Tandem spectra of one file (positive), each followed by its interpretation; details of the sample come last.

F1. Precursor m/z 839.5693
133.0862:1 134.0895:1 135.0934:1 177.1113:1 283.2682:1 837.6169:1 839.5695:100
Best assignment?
Best ion formula, uncertain: C41H84NaO15+. This ion alone may not settle the call. Observed at 9.2 min.

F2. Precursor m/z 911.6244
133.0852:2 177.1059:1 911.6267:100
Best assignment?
C45H92NaO16+; most likely C45H92O16 as [M+Na]+. No structure assigned. This ion alone may not settle the call. Confidence 0.87. Observed at 10.0 min.
Peaks: 911.6267: C45H92NaO16+ precursor; 133.0852: C6H13O3+

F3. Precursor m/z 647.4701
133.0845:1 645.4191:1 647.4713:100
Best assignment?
C33H68NaO10+; most likely C33H68O10 as [M+Na]+. No structure assigned. This scan alone may not settle the call. Confidence 0.72. Observed at 10.2 min.
Ranked candidates for C33H68O10 [M+Na]+: CCCCCCCCCCCCCCCOCCOCCOCCOCCOCCOCCOCCOCCOCCO: 17%; CCCCCCCCCCCCOCC(C)OCC(C)OCC(C)OCCOCCOCCOCCOCCOCCO: 7%; CCCCCCCCCCCCCOCCOCCOCCOCCOCCOCCOCCOCCOCCOCC: 6%; something else: 70%
Peaks: 647.4713: C33H68NaO10+ precursor; 133.0845: C6H13O3+

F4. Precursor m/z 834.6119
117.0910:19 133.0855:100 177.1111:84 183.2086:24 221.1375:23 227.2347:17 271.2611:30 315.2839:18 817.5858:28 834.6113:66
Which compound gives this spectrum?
Best ion formula, uncertain: C41H88NO15+. Confidence 0.56. Observed at 9.2 min.
Ranked candidates for C41H84O15 [M+NH4]+: CCCCCCCCCCCCCOCCOCCOCCOCCOCCOCCOCCOCCOCCOCCOCCOCCOCCOCCO: 33%; CC(C)CCCCCCCCCCOCCOCCOCCOCCOCCOCCOCCOCCOCCOCCOCCOCCOCCOCCO: 8%; something else: 59%
Peaks: 834.6113: C41H88NO15+ precursor; 817.5858: C41H85O15+ (NH3 lost); 271.2611: C17H35O2+; 227.2347: C15H31O+; 221.1375: C10H21O5+; 183.2086: C13H27+; 133.0855: C6H13O3+; 117.0910: C6H13O2+

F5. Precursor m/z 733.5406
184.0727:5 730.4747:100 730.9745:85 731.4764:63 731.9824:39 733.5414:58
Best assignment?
Best ion formula, uncertain: C38H78NaO11+. This scan alone may not settle the call. Some main peaks are unassigned, so the spectrum may be mixed. Observed at 10.9 min.

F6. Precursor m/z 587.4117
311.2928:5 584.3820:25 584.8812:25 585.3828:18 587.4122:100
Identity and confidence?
Ion formula C30H60NaO9+; adduct and structure open. This ion alone may not settle the call. Observed at 10.3 min.

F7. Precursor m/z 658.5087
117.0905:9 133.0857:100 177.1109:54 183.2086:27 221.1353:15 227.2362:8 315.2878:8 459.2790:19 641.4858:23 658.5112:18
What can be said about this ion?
Tentatively C13-Alcohol-10-ethoxylate, CCCCCCCCCCCCCOCCOCCOCCOCCOCCOCCOCCOCCOCCOCCO or a related isomer (C33H68O11, [M+NH4]+). Class: Organooxygen compounds. Confidence 0.52. Observed at 9.3 min.
Ranked candidates for C33H68O11 [M+NH4]+: C13-Alcohol-10-ethoxylate, CCCCCCCCCCCCCOCCOCCOCCOCCOCCOCCOCCOCCOCCOCCO: 41%; CC(C)CCCCCCCCCCOCCOCCOCCOCCOCCOCCOCCOCCOCCOCCO: 4%; something else: 55%
Peaks: 658.5112: C33H72NO11+ precursor; 641.4858: C33H69O11+ (NH3 lost); 459.2790: C20H43O11+; 315.2878: C19H39O3+; 227.2362: C15H31O+; 183.2086: C13H27+; 133.0857: C6H13O3+; 117.0905: C6H13O2+

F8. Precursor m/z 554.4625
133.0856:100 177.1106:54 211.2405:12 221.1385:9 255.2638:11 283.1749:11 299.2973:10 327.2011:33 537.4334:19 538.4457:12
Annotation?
Tentatively CCCCCCCCCCCCCCCOCCOCCOCCOCCOCCOCCOCCO or a related isomer (C29H60O8, [M+NH4]+). Class: Organooxygen compounds. Confidence 0.54. Observed at 10.3 min.
Ranked candidates for C29H60O8 [M+NH4]+: CCCCCCCCCCCCCCCOCCOCCOCCOCCOCCOCCOCCO: 54%; something else: 46%
Peaks: 537.4334: C29H61O8+ (NH3 lost); 327.2011: C14H31O8+; 299.2973: C19H39O2+; 283.1749: C12H27O7+; 211.2405: C15H31+

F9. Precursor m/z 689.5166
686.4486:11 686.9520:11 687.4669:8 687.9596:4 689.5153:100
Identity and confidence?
Best ion formula, uncertain: C36H74NaO10+. This ion alone may not settle the call. Observed at 11.0 min.

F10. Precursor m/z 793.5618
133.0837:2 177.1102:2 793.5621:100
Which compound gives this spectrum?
Tentatively CCCCCCCCCCCCCCCCOCCOCCOCCOCCOCCOCCOCCOCCOCCOCCOCCOCCO or a related isomer (C40H82O13, [M+Na]+). This ion alone may not settle the call. Confidence 0.50. Observed at 10.5 min.

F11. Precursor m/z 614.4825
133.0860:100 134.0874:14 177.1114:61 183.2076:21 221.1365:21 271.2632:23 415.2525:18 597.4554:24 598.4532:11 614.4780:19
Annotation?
Tentatively CCCCCCCCCCCCCOCCOCCOCCOCCOCCOCCOCCOCCOCCO or a related isomer (C31H64O10, [M+NH4]+). Class: Organooxygen compounds. Confidence 0.50. Observed at 9.3 min.
Ranked candidates for C31H64O10 [M+NH4]+: CCCCCCCCCCCCCOCCOCCOCCOCCOCCOCCOCCOCCOCCO: 37%; CC(C)CCCCCCCCCCOCCOCCOCCOCCOCCOCCOCCOCCOCCO: 6%; CCCCCCCCCCC(C)COCCOCCOCCOCCOCCOCCOCCOCCOCCO: 4%; something else: 53%
Peaks: 614.4780: C31H68NO10+ precursor; 598.4532: C30H64NO10+ (CH4 lost); 597.4554: C31H65O10+ (NH3 lost); 415.2525: C18H39O10+; 271.2632: C17H35O2+; 221.1365: C10H21O5+; 133.0860: C6H13O3+

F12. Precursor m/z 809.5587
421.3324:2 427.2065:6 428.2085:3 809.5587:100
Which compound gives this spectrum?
Best ion formula, uncertain: C40H82NaO14+. This ion alone may not settle the call. Observed at 9.6 min.

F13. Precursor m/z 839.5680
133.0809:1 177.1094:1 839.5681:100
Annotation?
Best ion formula, uncertain: C41H84NaO15+. This ion alone may not settle the call. Observed at 9.2 min.

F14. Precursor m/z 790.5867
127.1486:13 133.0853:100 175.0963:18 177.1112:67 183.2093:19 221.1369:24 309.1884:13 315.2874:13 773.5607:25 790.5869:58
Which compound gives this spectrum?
Best ion formula, uncertain: C39H84NO14+. Confidence 0.67. Observed at 9.2 min.
Ranked candidates for C39H80O14 [M+NH4]+: CCCCCCCCCCCCCOCCOCCOCCOCCOCCOCCOCCOCCOCCOCCOCCOCCOCCO: 22%; CC(C)CCCCCCCCCCOCCOCCOCCOCCOCCOCCOCCOCCOCCOCCOCCOCCOCCO: 4%; something else: 74%
Peaks: 790.5869: C39H84NO14+ precursor; 773.5607: C39H81O14+ (NH3 lost); 315.2874: C19H39O3+; 221.1369: C10H21O5+; 183.2093: C13H27+; 175.0963: C8H15O4+; 133.0853: C6H13O3+; 127.1486: C9H19+

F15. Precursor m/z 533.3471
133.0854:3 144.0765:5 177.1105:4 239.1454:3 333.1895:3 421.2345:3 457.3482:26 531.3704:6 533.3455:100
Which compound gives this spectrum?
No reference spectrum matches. Ranked ion formulas (unconfirmed): C31H49O7+, score 0.37. Observed at 9.9 min.

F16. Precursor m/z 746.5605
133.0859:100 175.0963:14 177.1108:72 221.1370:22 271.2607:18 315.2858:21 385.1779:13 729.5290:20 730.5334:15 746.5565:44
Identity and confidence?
Best ion formula, uncertain: C37H80NO13+. Confidence 0.53. Observed at 9.2 min.
Ranked candidates for C37H76O13 [M+NH4]+: CCCCCCCCCCCCCOCCOCCOCCOCCOCCOCCOCCOCCOCCOCCOCCOCCO: 28%; CC(C)CCCCCCCCCCOCCOCCOCCOCCOCCOCCOCCOCCOCCOCCOCCOCCO: 4%; CCCCCCC(CCCCC)COCCOCCOCCOCCOCCOCCOCCOCCOCCOCCOCCOCCO: 3%; something else: 65%
Peaks: 746.5565: C37H80NO13+ precursor; 730.5334: C36H76NO13+ (CH4 lost); 729.5290: C37H77O13+ (NH3 lost); 315.2858: C19H39O3+; 271.2607: C17H35O2+; 221.1370: C10H21O5+; 175.0963: C8H15O4+; 133.0859: C6H13O3+

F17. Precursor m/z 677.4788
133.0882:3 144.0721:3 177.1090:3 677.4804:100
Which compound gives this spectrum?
Ion formula C34H70NaO11+; adduct and structure open. This ion alone may not settle the call. Observed at 9.7 min.

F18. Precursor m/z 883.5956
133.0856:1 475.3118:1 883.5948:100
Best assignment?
Best ion formula, uncertain: C43H88NaO16+. This ion alone may not settle the call. Confidence 0.70. Observed at 9.2 min.
Peaks: 883.5948: C43H88NaO16+ precursor; 133.0856: C6H13O3+

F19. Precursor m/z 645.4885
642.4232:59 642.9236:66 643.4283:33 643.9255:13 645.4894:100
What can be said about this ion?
Best ion formula, uncertain: C34H70NaO9+. This ion alone may not settle the call. Some main peaks are unassigned, so the spectrum may be mixed. Observed at 11.0 min.

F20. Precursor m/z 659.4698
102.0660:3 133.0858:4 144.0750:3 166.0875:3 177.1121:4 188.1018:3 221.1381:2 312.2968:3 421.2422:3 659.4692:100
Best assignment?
Best ion formula, uncertain: C34H68NaO10+. This scan alone may not settle the call. Observed at 11.0 min.

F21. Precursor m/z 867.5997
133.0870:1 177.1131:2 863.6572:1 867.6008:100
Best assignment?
Tentatively CCCCCCCCCCCCCCCOCCOCCOCCOCCOCCOCCOCCOCCOCCOCCOCCOCCOCCOCCO or a related isomer (C43H88O15, [M+Na]+). Confidence 0.54. Observed at 10.1 min.
Ranked candidates for C43H88O15 [M+Na]+: CCCCCCCCCCCCCCCOCCOCCOCCOCCOCCOCCOCCOCCOCCOCCOCCOCCOCCOCCO: 54%; something else: 46%
Peaks: 867.6008: C43H88NaO15+ precursor; 133.0870: C6H13O3+

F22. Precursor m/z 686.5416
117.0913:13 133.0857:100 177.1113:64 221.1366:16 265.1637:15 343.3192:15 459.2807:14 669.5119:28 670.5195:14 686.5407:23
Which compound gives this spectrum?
C35H76NO11+; most likely C35H72O11 as [M+NH4]+. No structure assigned. Class: Organooxygen compounds. Confidence 0.88. Observed at 10.2 min.
Ranked candidates for C35H72O11 [M+NH4]+: CCCCCCCCCCCCCCCOCCOCCOCCOCCOCCOCCOCCOCCOCCOCCO: 52%; something else: 48%
Peaks: 686.5407: C35H76NO11+ precursor; 669.5119: C35H73O11+ (NH3 lost); 459.2807: C20H43O11+; 343.3192: C21H43O3+; 265.1637: C12H25O6+; 221.1366: C10H21O5+; 133.0857: C6H13O3+; 117.0913: C6H13O2+

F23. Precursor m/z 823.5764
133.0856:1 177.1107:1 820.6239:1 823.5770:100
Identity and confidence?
C41H84NaO14+; most likely C41H84O14 as [M+Na]+. No structure assigned. Class: Organooxygen compounds. This ion alone may not settle the call. Confidence 0.83. Observed at 10.1 min.
Peaks: 823.5770: C41H84NaO14+ precursor; 133.0856: C6H13O3+

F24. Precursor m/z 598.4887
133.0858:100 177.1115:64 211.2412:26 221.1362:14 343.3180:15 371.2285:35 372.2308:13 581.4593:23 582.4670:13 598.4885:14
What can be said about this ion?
Tentatively CCCCCCCCCCCCCCCOCCOCCOCCOCCOCCOCCOCCOCCO or a related isomer (C31H64O9, [M+NH4]+). Class: Organooxygen compounds. Confidence 0.51. Observed at 10.3 min.
Ranked candidates for C31H64O9 [M+NH4]+: CCCCCCCCCCCCCCCOCCOCCOCCOCCOCCOCCOCCOCCO: 41%; something else: 59%
Peaks: 598.4885: C31H68NO9+ precursor; 581.4593: C31H65O9+ (NH3 lost); 371.2285: C16H35O9+; 211.2412: C15H31+

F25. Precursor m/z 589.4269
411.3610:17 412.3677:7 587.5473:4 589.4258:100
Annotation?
Tentatively CCCCCCCCCCCCCCOCCOCCOCCOCCOCCOCCOCCOCCO or a related isomer (C30H62O9, [M+Na]+). This scan alone may not settle the call. Confidence 0.58. Observed at 9.8 min.
Ranked candidates for C30H62O9 [M+Na]+: CCCCCCCCCCCCCCOCCOCCOCCOCCOCCOCCOCCOCCO: 58%; something else: 42%

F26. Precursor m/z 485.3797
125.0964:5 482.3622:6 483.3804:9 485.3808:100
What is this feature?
Best ion formula, uncertain: C26H54NaO6+. This ion alone may not settle the call. Observed at 10.6 min.

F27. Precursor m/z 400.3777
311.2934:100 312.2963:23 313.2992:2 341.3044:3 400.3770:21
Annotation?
Tentatively 2-hydroxyethyl-dimethyl-(2-octadecanoyloxyethyl)azanium, CCCCCCCCCCCCCCCCCC(=O)OCC[N+](C)(C)CCO or a related isomer (C24H50NO3, [M]+). Confidence 0.59. Observed at 8.9 min.
Ranked candidates for C24H50NO3 [M]+: 2-hydroxyethyl-dimethyl-(2-octadecanoyloxyethyl)azanium, CCCCCCCCCCCCCCCCCC(=O)OCC[N+](C)(C)CCO: 59%; something else: 41%
Peaks: 400.3770: C24H50NO3+ precursor; 311.2934: C20H39O2+ (C4H11NO lost)

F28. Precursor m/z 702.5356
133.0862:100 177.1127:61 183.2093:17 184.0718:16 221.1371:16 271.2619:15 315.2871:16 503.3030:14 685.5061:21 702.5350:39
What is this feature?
C35H76NO12+; most likely C35H72O12 as [M+NH4]+. No structure assigned. Class: Organooxygen compounds. Confidence 0.79. Observed at 9.3 min.
Ranked candidates for C35H72O12 [M+NH4]+: CCCCCCCCCCCCCOCCOCCOCCOCCOCCOCCOCCOCCOCCOCCOCCO: 32%; CC(C)CCCCCCCCCCOCCOCCOCCOCCOCCOCCOCCOCCOCCOCCOCCO: 4%; something else: 64%
Peaks: 702.5350: C35H76NO12+ precursor; 685.5061: C35H73O12+ (NH3 lost); 503.3030: C22H47O12+; 315.2871: C19H39O3+; 271.2619: C17H35O2+; 221.1371: C10H21O5+; 183.2093: C13H27+; 133.0862: C6H13O3+

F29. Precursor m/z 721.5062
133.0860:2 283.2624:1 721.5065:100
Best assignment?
C36H74NaO12+; most likely C36H74O12 as [M+Na]+. No structure assigned. This ion alone may not settle the call. Confidence 0.79. Observed at 9.7 min.
Peaks: 721.5065: C36H74NaO12+ precursor; 283.2624: C18H35O2+; 133.0860: C6H13O3+

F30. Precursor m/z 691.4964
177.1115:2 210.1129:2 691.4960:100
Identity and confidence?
Best ion formula, uncertain: C35H72NaO11+. This scan alone may not settle the call. Observed at 10.1 min.

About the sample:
Organism listed for the study: Homo sapiens
Mass spectrometer: maXis
Preparation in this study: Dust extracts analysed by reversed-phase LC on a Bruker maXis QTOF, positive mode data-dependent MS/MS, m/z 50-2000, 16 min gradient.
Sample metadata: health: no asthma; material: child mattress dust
Data set: Mattress Dust
Accession: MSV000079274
